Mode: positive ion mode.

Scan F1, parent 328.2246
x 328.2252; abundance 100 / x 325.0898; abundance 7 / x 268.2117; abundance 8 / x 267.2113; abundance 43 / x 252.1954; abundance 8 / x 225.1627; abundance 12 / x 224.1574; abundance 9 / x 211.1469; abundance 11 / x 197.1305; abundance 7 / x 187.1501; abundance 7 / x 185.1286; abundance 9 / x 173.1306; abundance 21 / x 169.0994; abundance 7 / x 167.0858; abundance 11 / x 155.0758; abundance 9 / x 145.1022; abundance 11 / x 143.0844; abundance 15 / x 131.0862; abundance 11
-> Ion formula C19H31NNaO2+; adduct and structure open. This ion alone may not settle the call. RT = 4.2 min

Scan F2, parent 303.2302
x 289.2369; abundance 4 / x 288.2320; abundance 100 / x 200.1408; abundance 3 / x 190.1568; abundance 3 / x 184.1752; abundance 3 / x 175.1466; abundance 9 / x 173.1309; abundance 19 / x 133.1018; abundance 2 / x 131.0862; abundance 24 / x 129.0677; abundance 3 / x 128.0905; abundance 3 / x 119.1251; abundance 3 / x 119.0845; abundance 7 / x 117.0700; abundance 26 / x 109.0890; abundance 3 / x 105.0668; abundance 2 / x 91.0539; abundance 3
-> By mass alone: 119.0845 C9H11+, 117.0700 C9H9+. RT = 4.3 min

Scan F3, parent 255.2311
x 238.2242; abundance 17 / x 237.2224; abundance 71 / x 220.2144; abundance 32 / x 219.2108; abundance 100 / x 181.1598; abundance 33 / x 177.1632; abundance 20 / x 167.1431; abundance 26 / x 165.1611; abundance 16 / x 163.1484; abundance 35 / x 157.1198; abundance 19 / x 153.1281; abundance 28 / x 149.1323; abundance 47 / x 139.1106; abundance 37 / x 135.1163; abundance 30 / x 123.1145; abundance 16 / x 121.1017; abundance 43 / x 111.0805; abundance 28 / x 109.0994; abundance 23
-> Ion formula C16H31O2+; adduct and structure open. This scan alone may not settle the call. RT = 7.4 min

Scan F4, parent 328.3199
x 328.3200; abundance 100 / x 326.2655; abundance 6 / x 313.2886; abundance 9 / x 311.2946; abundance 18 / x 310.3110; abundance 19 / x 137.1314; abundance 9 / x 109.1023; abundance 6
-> Tentatively NAE 18:0, CCCCCCCCCCCCCCCCCC(=O)NCCO or a related isomer (C20H41NO2, [M+H]+). RT = 7.9 min.
Chance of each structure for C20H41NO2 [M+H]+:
NAE 18:0, CCCCCCCCCCCCCCCCCC(=O)NCCO 56%
something else 44%
Peak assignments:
m/z 137.1314 C10H17+
m/z 310.3110 C20H40NO+ (H2O lost)
m/z 311.2946 C20H39O2+ (NH3 lost)
m/z 328.3200 precursor

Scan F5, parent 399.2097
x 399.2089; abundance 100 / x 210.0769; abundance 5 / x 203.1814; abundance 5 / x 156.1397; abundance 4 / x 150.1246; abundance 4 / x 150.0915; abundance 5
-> Tentative composition C23H31N2O2S+. RT = 8.1 min

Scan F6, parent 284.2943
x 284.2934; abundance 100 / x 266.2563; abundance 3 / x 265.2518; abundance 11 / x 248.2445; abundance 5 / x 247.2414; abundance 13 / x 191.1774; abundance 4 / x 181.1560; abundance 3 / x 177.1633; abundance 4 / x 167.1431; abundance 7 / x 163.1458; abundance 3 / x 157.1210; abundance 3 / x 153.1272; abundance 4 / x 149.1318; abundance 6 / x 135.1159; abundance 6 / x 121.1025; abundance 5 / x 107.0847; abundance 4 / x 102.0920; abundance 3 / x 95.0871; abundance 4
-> Not annotated. RT = 8.4 min

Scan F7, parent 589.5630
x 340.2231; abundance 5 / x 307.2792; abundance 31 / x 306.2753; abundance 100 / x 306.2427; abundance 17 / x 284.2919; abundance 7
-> Tentative composition C36H74N2NaO2+. RT = 8.4 min.
Peak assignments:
m/z 306.2753 C18H37NNaO+

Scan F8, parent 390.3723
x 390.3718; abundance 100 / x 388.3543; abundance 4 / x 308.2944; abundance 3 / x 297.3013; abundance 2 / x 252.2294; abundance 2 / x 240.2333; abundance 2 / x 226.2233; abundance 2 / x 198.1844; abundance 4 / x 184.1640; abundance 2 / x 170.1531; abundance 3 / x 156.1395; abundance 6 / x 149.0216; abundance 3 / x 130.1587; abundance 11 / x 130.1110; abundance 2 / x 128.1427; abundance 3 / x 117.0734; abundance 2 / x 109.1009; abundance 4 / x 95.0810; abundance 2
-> Likely N-octyloctadeca-9,12,15-trienamide, CCC=CCC=CCC=CCCCCCCCC(=O)NCCCCCCCC or a close isomer (C26H47NO, [M+H]+). RT = 9.7 min

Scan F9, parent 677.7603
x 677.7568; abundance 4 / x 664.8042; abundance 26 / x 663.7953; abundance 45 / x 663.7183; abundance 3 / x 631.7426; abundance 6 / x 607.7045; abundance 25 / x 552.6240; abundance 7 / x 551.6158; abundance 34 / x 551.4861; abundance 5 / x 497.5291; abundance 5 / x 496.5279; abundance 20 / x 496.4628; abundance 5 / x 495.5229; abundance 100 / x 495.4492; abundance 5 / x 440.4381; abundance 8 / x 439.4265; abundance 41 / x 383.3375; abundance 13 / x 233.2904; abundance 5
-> Likely inorganic or metal-containing ion. RT = 11.8 min

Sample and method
Species: Alcyonacea (coral)
Acquired on: maXis 4G
Preparation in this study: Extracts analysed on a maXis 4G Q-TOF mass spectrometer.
Study design: Extracts of coral samples and some cyanobacterial collections were profiled by LC-MS/MS for a GNPS molecular networking survey.
Material: coral extract
Method: maXis 4G, LC-MS/MS
Data set: SIO coral
Accession: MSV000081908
